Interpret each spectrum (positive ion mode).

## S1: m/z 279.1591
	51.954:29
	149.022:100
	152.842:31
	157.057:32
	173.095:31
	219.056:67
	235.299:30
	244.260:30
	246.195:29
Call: Ion C16H23O4+, likely [M+H]+ of C16H22O4; structure open. Elutes at 25.9 min.

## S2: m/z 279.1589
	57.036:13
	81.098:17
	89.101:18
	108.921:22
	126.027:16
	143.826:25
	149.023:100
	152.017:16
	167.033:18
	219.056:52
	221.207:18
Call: Ion C16H23O4+, likely [M+H]+ of C16H22O4; structure open. Elutes at 26.1 min.

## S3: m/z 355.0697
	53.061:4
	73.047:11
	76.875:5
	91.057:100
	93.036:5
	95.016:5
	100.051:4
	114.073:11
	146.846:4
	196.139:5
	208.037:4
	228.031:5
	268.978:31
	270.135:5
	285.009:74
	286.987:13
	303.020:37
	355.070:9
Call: Likely siloxane background ion. Elutes at 26.0 min.

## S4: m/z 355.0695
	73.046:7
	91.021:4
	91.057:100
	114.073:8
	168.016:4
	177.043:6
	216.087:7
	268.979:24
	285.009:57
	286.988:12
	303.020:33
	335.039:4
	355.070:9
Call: Likely siloxane background ion. Elutes at 25.8 min.

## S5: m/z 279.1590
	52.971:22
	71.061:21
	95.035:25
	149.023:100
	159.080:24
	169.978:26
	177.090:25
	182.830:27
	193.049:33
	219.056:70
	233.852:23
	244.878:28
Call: Ion C16H23O4+, likely [M+H]+ of C16H22O4; structure open. Elutes at 26.1 min.

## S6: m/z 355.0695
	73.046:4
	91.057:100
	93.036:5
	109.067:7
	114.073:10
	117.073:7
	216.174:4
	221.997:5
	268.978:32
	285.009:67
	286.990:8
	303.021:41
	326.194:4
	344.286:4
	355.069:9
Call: Likely siloxane background ion. Elutes at 26.0 min.

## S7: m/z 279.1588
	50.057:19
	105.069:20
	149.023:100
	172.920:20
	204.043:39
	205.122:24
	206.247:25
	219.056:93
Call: Ion C16H23O4+, likely [M+H]+ of C16H22O4; structure open. Elutes at 25.9 min.

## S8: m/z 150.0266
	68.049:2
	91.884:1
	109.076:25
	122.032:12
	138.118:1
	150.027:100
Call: Precursor loses CO to 122.032. Elutes at 26.1 min.

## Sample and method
Source given for the study: environmental samples
Mass spectrometer: Q Exactive
Study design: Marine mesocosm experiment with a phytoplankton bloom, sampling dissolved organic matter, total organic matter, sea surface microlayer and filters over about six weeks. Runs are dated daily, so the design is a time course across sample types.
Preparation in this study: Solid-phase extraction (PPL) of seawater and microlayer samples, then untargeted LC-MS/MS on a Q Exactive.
Extract: solid-phase extraction (PPL)
Setting: seaspray mesocosm
Material: sea surface microlayer
Study: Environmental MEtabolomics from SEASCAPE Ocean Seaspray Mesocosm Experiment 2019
